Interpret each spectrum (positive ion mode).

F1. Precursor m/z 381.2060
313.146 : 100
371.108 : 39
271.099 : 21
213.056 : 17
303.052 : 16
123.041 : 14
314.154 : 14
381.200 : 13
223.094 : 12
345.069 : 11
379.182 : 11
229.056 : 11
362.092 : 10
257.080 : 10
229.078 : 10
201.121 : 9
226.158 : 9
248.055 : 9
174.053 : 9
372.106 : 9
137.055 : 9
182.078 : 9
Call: Ion formula probably C24H29O4+. This scan alone may not settle the call. tR 8.5 min.

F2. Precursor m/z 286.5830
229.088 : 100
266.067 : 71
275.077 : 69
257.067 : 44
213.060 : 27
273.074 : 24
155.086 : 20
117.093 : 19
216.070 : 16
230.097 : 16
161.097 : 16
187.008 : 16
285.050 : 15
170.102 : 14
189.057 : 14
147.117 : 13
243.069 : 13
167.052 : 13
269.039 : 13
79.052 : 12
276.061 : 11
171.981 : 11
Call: Not annotated. tR 8.5 min.

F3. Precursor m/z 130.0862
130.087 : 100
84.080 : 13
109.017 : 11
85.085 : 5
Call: Likely formula C6H11NO2 ([M+H]+, ion C6H12NO2+). tR 8.5 min.

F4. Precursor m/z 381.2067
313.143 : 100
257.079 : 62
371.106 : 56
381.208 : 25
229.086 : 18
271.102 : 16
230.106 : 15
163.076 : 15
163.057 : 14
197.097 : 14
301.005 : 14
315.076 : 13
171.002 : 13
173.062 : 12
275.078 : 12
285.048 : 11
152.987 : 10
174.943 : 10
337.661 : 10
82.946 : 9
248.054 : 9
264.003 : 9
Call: Ion formula probably C24H29O4+. tR 8.5 min.

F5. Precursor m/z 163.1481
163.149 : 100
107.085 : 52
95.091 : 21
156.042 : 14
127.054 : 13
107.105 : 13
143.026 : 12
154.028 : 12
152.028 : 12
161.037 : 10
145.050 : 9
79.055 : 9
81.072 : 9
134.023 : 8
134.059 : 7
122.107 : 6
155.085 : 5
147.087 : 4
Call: Ion formula probably C12H19+. tR 8.5 min.

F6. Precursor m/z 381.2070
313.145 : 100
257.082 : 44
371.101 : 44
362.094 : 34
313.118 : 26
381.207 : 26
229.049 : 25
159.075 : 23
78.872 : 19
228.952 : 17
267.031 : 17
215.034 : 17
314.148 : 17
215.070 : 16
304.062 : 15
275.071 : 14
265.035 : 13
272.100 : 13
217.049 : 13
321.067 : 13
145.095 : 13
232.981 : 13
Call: Ion formula probably C24H29O4+. This scan alone may not settle the call. Some main peaks are unassigned, so the spectrum may be mixed. tR 8.5 min.

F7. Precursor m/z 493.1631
265.084 : 100 C15H14NaO3+
267.101 : 24
251.071 : 19 C16H11O3+
266.084 : 16
269.080 : 8 C14H14NaO4+
285.105 : 7
252.072 : 6
272.074 : 6
386.114 : 5
281.074 : 4
371.095 : 4
476.141 : 4
229.089 : 4
244.117 : 4
290.102 : 3
260.985 : 3
369.110 : 3
253.078 : 3
Call: Likely formula C29H26O6 ([M+Na]+, ion C29H26NaO6+). (p = 0.76). tR 8.5 min.

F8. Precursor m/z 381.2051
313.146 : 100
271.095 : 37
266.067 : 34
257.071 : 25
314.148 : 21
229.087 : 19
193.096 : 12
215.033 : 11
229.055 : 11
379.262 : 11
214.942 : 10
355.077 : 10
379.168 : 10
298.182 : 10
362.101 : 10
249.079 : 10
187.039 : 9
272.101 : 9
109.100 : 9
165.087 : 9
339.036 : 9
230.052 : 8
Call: Ion formula probably C24H29O4+. This scan alone may not settle the call. tR 8.6 min.

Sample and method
Mass spectrometer: maXis 4G
Method: maXis 4G LC-MS
Run type: blank
Dataset: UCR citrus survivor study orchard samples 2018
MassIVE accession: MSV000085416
